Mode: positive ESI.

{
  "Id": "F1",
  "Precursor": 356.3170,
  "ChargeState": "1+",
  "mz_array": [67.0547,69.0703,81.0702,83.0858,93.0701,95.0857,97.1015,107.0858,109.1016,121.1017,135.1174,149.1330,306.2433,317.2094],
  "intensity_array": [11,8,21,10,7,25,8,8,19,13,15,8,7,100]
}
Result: Ion C21H42NO3+, likely [M+NH4]+ of C21H38O3; structure open. Observed at 317 s.
Peaks:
  67.0547 = C5H7+
  69.0703 = C5H9+
  81.0702 = C6H9+
  83.0858 = C6H11+
  93.0701 = C7H9+
  95.0857 = C7H11+
  97.1015 = C7H13+
  107.0858 = C8H11+
  109.1016 = C8H13+
  135.1174 = C10H15+
  149.1330 = C11H17+

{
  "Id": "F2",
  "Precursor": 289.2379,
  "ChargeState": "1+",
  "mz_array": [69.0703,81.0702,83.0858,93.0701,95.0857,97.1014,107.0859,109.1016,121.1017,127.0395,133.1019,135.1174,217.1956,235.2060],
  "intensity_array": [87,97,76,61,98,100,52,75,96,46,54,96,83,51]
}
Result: Ion C16H33O4+, likely [M+H]+ of C16H32O4; structure open. Observed at 320 s.
Peaks:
  69.0703 = C5H9+
  81.0702 = C6H9+
  83.0858 = C6H11+
  93.0701 = C7H9+
  95.0857 = C7H11+
  97.1014 = C7H13+
  107.0859 = C8H11+
  109.1016 = C8H13+
  133.1019 = C10H13+
  135.1174 = C10H15+
  217.1956 = C16H25+ (loss of H8O4)
  235.2060 = C16H27O+ (loss of 3 H2O)
Structure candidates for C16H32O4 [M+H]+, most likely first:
  10,16-dihydroxyhexadecanoic acid, O=C(O)CCCCCCCCC(O)CCCCCCO: 13%
  9,16-dihydroxy-palmitic acid, O=C(O)CCCCCCCC(O)CCCCCCCO: 5%
  11,16-dihydroxyhexadecanoic acid, O=C(O)CCCCCCCCCC(O)CCCCCO: 3%
  something else: 79%

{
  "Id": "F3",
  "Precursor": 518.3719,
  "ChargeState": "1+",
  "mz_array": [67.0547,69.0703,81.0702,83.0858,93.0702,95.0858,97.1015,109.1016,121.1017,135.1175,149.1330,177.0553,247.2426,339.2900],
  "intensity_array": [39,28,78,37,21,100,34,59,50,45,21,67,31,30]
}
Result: By mass alone: 149.1330 C11H17+, 135.1175 C10H15+, 109.1016 C8H13+, 97.1015 C7H13+, 95.0858 C7H11+, 93.0702 C7H9+, 83.0858 C6H11+, 81.0702 C6H9+, 69.0703 C5H9+, 67.0547 C5H7+. No formula scored well. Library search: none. Observed at 322 s.

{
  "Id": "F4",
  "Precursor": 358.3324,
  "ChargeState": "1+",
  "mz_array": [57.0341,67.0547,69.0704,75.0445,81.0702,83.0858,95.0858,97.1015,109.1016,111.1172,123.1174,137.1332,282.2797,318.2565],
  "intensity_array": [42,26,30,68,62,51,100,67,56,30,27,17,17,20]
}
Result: Ion C21H44NO3+, likely [M+NH4]+ of C21H40O3; structure open. Observed at 326 s.
Peaks:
  57.0341 = C3H5O+
  67.0547 = C5H7+
  69.0704 = C5H9+
  75.0445 = C3H7O2+
  81.0702 = C6H9+
  83.0858 = C6H11+
  95.0858 = C7H11+
  97.1015 = C7H13+
  109.1016 = C8H13+
  111.1172 = C8H15+
  123.1174 = C9H15+
  137.1332 = C10H17+
  282.2797 = C18H36NO+ (loss of C3H8O2)

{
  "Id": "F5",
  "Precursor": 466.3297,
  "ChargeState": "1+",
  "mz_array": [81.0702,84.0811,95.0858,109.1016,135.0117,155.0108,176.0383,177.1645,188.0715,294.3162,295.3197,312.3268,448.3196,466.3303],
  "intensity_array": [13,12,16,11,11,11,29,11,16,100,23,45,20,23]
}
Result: Probably LPE O-18:1, C23H48NO6P, as [M+H]+. Observed at 327 s.
Peaks:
  81.0702 = C6H9+
  84.0811 = C5H10N+
  95.0858 = C7H11+
  109.1016 = C8H13+
  155.0108 = C3H8O5P+
  177.1645 = C13H21+
  294.3162 = C20H40N+
  312.3268 = C20H42NO+
  448.3196 = C23H47NO5P+ (loss of H2O)
  466.3303 = C23H49NO6P+ precursor

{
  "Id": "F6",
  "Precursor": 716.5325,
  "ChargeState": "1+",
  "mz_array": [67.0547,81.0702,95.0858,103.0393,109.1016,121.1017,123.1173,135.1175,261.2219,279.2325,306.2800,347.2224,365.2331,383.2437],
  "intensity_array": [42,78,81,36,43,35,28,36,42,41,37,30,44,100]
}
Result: Best ion formula, uncertain: C39H74NO10+. Observed at 328 s.
Peaks:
  67.0547 = C5H7+
  81.0702 = C6H9+
  95.0858 = C7H11+
  103.0393 = C4H7O3+
  109.1016 = C8H13+
  123.1173 = C9H15+
  135.1175 = C10H15+
  261.2219 = C18H29O+
  279.2325 = C18H31O2+
  306.2800 = C20H36NO+
  347.2224 = C21H31O4+
  365.2331 = C21H33O5+
  383.2437 = C21H35O6+

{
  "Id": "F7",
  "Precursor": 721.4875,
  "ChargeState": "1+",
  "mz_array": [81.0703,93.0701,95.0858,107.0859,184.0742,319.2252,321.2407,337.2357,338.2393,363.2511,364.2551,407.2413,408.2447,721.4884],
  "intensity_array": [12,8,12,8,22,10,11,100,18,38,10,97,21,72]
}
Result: Best ion formula, uncertain: C39H70NaO10+. The call may need more than this one scan. Observed at 328 s.
Peaks:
  81.0703 = C6H9+
  93.0701 = C7H9+
  95.0858 = C7H11+
  107.0859 = C8H11+
  184.0742 = C9H12O4+•
  319.2252 = C18H32NaO3+
  321.2407 = C18H34NaO3+
  337.2357 = C18H34NaO4+
  363.2511 = C20H36NaO4+
  407.2413 = C21H36NaO6+
  721.4884 = C39H70NaO10+ precursor

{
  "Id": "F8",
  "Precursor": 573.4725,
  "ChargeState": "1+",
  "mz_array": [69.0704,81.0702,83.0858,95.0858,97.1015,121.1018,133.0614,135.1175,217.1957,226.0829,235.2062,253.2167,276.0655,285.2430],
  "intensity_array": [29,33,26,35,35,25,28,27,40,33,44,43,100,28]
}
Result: Ion C33H65O7+, likely [M+H]+ of C33H64O7; structure open. Observed at 329 s.
Peaks:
  69.0704 = C5H9+
  81.0702 = C6H9+
  83.0858 = C6H11+
  95.0858 = C7H11+
  97.1015 = C7H13+
  135.1175 = C10H15+
  217.1957 = C16H25+
  235.2062 = C16H27O+
  253.2167 = C16H29O2+
  285.2430 = C17H33O3+

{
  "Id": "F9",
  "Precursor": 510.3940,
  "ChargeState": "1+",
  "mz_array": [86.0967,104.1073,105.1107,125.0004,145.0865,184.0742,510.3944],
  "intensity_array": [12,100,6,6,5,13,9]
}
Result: Ion C26H57NO6P+, likely [M+H]+ of C26H56NO6P; structure open. Likely class: Glycerophospholipids. Observed at 330 s.
Peaks:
  86.0967 = C5H12N+
  104.1073 = C5H14NO+
  125.0004 = C2H6O4P+
  145.0865 = C7H13O3+
  184.0742 = C5H15NO4P+
  510.3944 = C26H57NO6P+ precursor

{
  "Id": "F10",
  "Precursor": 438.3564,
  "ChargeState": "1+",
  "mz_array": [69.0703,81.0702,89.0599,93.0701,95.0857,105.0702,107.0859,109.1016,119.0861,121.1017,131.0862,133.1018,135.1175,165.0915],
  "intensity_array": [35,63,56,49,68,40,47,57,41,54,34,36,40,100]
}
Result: By mass alone: 135.1175 C10H15+, 133.1018 C10H13+, 131.0862 C10H11+, 119.0861 C9H11+, 109.1016 C8H13+, 107.0859 C8H11+, 105.0702 C8H9+, 95.0857 C7H11+, 93.0701 C7H9+, 89.0599 C4H9O2+, 81.0702 C6H9+, 69.0703 C5H9+. Often a marker: 89.0599 (polyethylene glycol unit); isomers are possible. No formula scored well. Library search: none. Observed at 337 s.

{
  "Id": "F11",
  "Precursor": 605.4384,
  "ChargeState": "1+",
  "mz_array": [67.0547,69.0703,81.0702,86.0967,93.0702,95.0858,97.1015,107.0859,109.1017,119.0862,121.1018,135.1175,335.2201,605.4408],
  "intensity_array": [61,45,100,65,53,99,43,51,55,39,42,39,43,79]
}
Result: By mass alone: 135.1175 C10H15+, 119.0862 C9H11+, 109.1017 C8H13+, 107.0859 C8H11+, 97.1015 C7H13+, 95.0858 C7H11+, 93.0702 C7H9+, 86.0967 C5H12N+, 81.0702 C6H9+, 69.0703 C5H9+, 67.0547 C5H7+. Often a marker: 86.0967 (leucine or isoleucine immonium); isomers are possible. Formula candidates: C31H61N2O9+ (95% of fragment height). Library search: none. Observed at 338 s.

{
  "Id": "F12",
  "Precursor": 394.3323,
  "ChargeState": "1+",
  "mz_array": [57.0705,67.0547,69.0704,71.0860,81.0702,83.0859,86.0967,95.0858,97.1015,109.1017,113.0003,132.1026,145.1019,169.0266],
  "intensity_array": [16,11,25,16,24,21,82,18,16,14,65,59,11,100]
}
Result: Tentatively the lipid FA 18:2 amide of leucine (C24H43NO3, [M+H]+). Observed at 340 s.
Peaks:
  57.0705 = C4H9+
  67.0547 = C5H7+
  69.0704 = C5H9+
  71.0860 = C5H11+
  81.0702 = C6H9+
  83.0859 = C6H11+
  86.0967 = C5H12N+
  95.0858 = C7H11+
  97.1015 = C7H13+
  109.1017 = C8H13+
  132.1026 = C6H14NO2+
  145.1019 = C11H13+

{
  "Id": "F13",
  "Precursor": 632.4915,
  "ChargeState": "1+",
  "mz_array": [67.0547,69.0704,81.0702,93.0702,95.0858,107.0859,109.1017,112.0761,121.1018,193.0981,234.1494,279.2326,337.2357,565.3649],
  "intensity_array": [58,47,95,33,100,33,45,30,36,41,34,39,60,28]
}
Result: By mass alone: 112.0761 C6H10NO+, 109.1017 C8H13+, 107.0859 C8H11+, 95.0858 C7H11+, 93.0702 C7H9+, 81.0702 C6H9+, 69.0704 C5H9+, 67.0547 C5H7+. No formula scored well. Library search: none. Observed at 341 s.

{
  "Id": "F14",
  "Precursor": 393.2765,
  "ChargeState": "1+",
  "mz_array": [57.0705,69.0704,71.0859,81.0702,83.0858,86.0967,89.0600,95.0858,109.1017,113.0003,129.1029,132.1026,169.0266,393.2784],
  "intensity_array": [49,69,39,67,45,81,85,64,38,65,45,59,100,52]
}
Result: Best ion formula, uncertain: C22H37N2O4+. Another ion of the same compound would help confirm this. Observed at 343 s.
Peaks:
  57.0705 = C4H9+
  69.0704 = C5H9+
  71.0859 = C5H11+
  81.0702 = C6H9+
  83.0858 = C6H11+
  86.0967 = C5H12N+
  95.0858 = C7H11+
  109.1017 = C8H13+
  129.1029 = C6H13N2O+
  132.1026 = C6H14NO2+
  393.2784 = C22H37N2O4+ precursor

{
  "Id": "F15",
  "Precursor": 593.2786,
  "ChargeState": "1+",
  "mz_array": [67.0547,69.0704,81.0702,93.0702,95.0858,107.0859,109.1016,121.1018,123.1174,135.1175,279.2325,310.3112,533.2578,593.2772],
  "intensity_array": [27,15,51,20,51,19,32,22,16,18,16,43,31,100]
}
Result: Losses from the precursor: C2H4O2 to 533.2578. By mass alone: 135.1175 C10H15+, 123.1174 C9H15+, 109.1016 C8H13+, 107.0859 C8H11+, 95.0858 C7H11+, 93.0702 C7H9+, 81.0702 C6H9+, 69.0704 C5H9+, 67.0547 C5H7+. No formula scored well. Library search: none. Observed at 343 s.

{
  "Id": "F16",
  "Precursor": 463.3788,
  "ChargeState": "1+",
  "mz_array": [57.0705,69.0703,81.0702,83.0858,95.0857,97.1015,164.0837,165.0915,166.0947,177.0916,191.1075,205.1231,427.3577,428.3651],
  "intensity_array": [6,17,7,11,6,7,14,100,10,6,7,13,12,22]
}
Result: Tentatively Cc1c(C)c2c(c(C)c1O)CCC(C)(CCCC(C)CCCC(C)(O)CCCC(C)(C)O)O2 or a related isomer (C29H50O4, [M+H]+). Observed at 344 s.
Peaks:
  57.0705 = C4H9+
  69.0703 = C5H9+
  81.0702 = C6H9+
  83.0858 = C6H11+
  95.0857 = C7H11+
  97.1015 = C7H13+
  164.0837 = C10H12O2+•
  165.0915 = C10H13O2+
  177.0916 = C11H13O2+
  191.1075 = C12H15O2+
  205.1231 = C13H17O2+
  427.3577 = C29H47O2+ (loss of 2 H2O)
  428.3651 = C29H48O2+•
Structure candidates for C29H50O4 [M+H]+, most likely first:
  Cc1c(C)c2c(c(C)c1O)CCC(C)(CCCC(C)CCCC(C)(O)CCCC(C)(C)O)O2: 15%
  Cc1c(C)c2c(c(C)c1O)CCC(C)(CCCC(C)CC(O)CC(C)CCCC(C)(C)O)O2: 5%
  something else: 80%

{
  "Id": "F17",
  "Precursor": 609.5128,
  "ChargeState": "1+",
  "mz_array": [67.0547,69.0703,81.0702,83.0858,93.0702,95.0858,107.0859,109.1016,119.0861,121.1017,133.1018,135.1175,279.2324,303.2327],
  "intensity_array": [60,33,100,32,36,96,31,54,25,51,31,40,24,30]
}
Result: By mass alone: 135.1175 C10H15+, 133.1018 C10H13+, 119.0861 C9H11+, 109.1016 C8H13+, 107.0859 C8H11+, 95.0858 C7H11+, 93.0702 C7H9+, 83.0858 C6H11+, 81.0702 C6H9+, 69.0703 C5H9+, 67.0547 C5H7+. No formula scored well. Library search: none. Observed at 344 s.

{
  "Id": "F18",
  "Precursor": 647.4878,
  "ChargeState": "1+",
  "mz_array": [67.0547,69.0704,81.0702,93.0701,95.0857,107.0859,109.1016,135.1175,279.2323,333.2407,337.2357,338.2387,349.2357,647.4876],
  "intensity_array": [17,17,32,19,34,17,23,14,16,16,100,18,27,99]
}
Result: By mass alone: 135.1175 C10H15+, 109.1016 C8H13+, 107.0859 C8H11+, 95.0857 C7H11+, 93.0701 C7H9+, 81.0702 C6H9+, 69.0704 C5H9+, 67.0547 C5H7+. Formula candidates: C37H68NaO7+ (95% of fragment height). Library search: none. Observed at 347 s.

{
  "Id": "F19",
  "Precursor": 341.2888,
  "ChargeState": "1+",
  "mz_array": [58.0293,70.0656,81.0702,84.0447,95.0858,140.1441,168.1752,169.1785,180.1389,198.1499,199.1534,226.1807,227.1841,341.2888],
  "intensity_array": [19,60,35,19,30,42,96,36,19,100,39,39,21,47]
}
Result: Composition C20H38NO3+; not identified further. The selected precursor is its M+1 isotope peak. Observed at 348 s.

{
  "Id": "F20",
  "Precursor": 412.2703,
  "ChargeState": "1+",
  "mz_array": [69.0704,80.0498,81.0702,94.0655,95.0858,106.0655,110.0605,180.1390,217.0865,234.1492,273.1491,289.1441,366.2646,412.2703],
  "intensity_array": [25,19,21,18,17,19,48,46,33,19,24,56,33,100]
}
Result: Losses from the precursor: CH2O2 to 366.2646. Formula candidates: C22H38NO6+ (83% of fragment height). Top candidate: [M+H]+ of C22H37NO6. If C22H38NO6+: fragments: 366.2646 C21H36NO4+, 234.1492 C14H20NO2+, 217.0865 C13H13O3+, 180.1390 C11H18NO+, 110.0605 C6H8NO+, 106.0655 C7H8N+, 95.0858 C7H11+, 94.0655 C6H8N+, 81.0702 C6H9+, 80.0498 C5H6N+, 69.0704 C5H9+. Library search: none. Observed at 355 s.

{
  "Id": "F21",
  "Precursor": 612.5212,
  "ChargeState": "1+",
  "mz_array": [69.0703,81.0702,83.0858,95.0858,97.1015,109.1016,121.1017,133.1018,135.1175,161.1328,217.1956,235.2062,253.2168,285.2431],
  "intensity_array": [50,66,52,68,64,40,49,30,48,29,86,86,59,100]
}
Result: Best ion formula, uncertain: C36H70NO6+. Observed at 356 s.
Peaks:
  69.0703 = C5H9+
  81.0702 = C6H9+
  83.0858 = C6H11+
  95.0858 = C7H11+
  97.1015 = C7H13+
  109.1016 = C8H13+
  133.1018 = C10H13+
  135.1175 = C10H15+
  161.1328 = C12H17+
  217.1956 = C16H25+
  235.2062 = C16H27O+
  253.2168 = C16H29O2+
  285.2431 = C17H33O3+

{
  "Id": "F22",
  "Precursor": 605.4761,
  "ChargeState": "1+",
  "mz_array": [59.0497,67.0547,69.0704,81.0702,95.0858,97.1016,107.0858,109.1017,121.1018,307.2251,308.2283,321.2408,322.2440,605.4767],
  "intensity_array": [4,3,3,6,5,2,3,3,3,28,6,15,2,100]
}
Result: Ion C35H66NaO6+, likely [M+Na]+ of C35H66O6; structure open. Another ion of the same compound would help confirm this. Observed at 358 s.
Peaks:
  59.0497 = C3H7O+
  67.0547 = C5H7+
  69.0704 = C5H9+
  81.0702 = C6H9+
  95.0858 = C7H11+
  97.1016 = C7H13+
  107.0858 = C8H11+
  109.1017 = C8H13+
  307.2251 = C17H32NaO3+
  321.2408 = C18H34NaO3+
  605.4767 = C35H66NaO6+ precursor

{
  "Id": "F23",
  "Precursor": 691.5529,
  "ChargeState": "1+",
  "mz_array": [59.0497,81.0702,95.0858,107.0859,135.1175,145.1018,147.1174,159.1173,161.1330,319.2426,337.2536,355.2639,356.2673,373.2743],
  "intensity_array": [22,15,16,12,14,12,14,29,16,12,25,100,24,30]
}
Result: Formula candidates: C42H75O7+ (90% of fragment height). Top candidate: [M+H]+ of C42H74O7. If C42H75O7+: fragment formulas: 373.2743 C24H37O3+, 355.2639 C24H35O2+, 337.2536 C24H33O+, 319.2426 C24H31+, 161.1330 C12H17+, 159.1173 C12H15+, 147.1174 C11H15+, 145.1018 C11H13+, 135.1175 C10H15+, 107.0859 C8H11+, 95.0858 C7H11+, 81.0702 C6H9+, 59.0497 C3H7O+. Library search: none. Observed at 361 s.

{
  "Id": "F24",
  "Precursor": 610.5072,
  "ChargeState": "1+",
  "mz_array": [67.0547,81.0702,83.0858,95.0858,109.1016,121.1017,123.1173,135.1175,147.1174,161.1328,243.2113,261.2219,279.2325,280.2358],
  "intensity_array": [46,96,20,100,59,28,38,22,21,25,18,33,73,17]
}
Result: Tentatively the lipid FA 36:4;O4 (C36H64O6, [M+NH4]+). Observed at 363 s.
Peaks:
  67.0547 = C5H7+
  81.0702 = C6H9+
  83.0858 = C6H11+
  95.0858 = C7H11+
  109.1016 = C8H13+
  123.1173 = C9H15+
  135.1175 = C10H15+
  147.1174 = C11H15+
  161.1328 = C12H17+
  243.2113 = C18H27+
  261.2219 = C18H29O+
  279.2325 = C18H31O2+

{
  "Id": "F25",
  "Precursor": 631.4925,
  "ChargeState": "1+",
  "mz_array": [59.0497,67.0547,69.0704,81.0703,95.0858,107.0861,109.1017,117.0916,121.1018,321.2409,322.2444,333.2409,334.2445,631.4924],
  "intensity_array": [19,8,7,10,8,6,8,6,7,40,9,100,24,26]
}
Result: Best ion formula, uncertain: C37H68NaO6+. Observed at 364 s.
Peaks:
  59.0497 = C3H7O+
  67.0547 = C5H7+
  69.0704 = C5H9+
  81.0703 = C6H9+
  95.0858 = C7H11+
  107.0861 = C8H11+
  109.1017 = C8H13+
  117.0916 = C6H13O2+
  321.2409 = C18H34NaO3+
  333.2409 = C19H34NaO3+
  631.4924 = C37H68NaO6+ precursor

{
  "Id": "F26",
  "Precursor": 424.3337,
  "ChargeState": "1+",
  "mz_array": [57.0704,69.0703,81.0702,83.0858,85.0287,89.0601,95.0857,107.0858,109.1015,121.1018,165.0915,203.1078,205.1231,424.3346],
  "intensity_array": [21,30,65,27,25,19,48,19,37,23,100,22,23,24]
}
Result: By mass alone: 109.1015 C8H13+, 107.0858 C8H11+, 95.0857 C7H11+, 89.0601 C4H9O2+, 85.0287 C4H5O2+, 83.0858 C6H11+, 81.0702 C6H9+, 69.0703 C5H9+, 57.0704 C4H9+. Often a marker: 89.0601 (polyethylene glycol unit); isomers are possible. No formula scored well. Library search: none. Observed at 368 s.

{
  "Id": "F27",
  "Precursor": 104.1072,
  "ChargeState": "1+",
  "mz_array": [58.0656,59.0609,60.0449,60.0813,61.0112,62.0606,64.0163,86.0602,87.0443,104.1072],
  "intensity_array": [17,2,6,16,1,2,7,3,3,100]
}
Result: Tentatively Choline, C[N+](C)(C)CCO (C5H14NO, [M]+). Likely class: Organonitrogen compounds. Observed at 368 s.
Peaks:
  58.0656 = C3H8N+ (loss of C2H6O)
  60.0449 = C2H6NO+ (loss of C3H8)
  60.0813 = C3H10N+ (loss of C2H4O)
  62.0606 = C2H8NO+ (loss of C3H6)
  104.1072 = C5H14NO+ precursor
Structure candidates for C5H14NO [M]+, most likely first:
  Choline, C[N+](C)(C)CCO: 61%
  something else: 39%

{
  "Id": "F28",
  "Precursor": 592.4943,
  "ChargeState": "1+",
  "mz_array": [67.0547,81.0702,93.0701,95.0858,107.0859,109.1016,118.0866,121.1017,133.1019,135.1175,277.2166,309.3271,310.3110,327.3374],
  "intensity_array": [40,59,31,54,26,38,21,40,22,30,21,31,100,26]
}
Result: Best ion formula, uncertain: C36H66NO5+. Observed at 370 s.
Peaks:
  67.0547 = C5H7+
  81.0702 = C6H9+
  93.0701 = C7H9+
  95.0858 = C7H11+
  107.0859 = C8H11+
  109.1016 = C8H13+
  133.1019 = C10H13+
  135.1175 = C10H15+
  277.2166 = C18H29O2+
  310.3110 = C20H40NO+

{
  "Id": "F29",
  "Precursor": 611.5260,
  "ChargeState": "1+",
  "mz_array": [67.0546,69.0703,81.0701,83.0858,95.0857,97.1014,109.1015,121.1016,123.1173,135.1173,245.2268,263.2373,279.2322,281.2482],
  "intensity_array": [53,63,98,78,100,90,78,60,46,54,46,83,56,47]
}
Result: Best ion formula, uncertain: C37H71O6+. Observed at 371 s.
Peaks:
  67.0546 = C5H7+
  69.0703 = C5H9+
  81.0701 = C6H9+
  83.0858 = C6H11+
  95.0857 = C7H11+
  97.1014 = C7H13+
  109.1015 = C8H13+
  123.1173 = C9H15+
  135.1173 = C10H15+
  245.2268 = C18H29+
  263.2373 = C18H31O+
  279.2322 = C18H31O2+
  281.2482 = C18H33O2+

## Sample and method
Organism: Mus musculus
Instrument: Q-Exactive
Material: feces
Dataset: assorted dataset
Keywords: hypoxia atherosclerosis sleep apnea
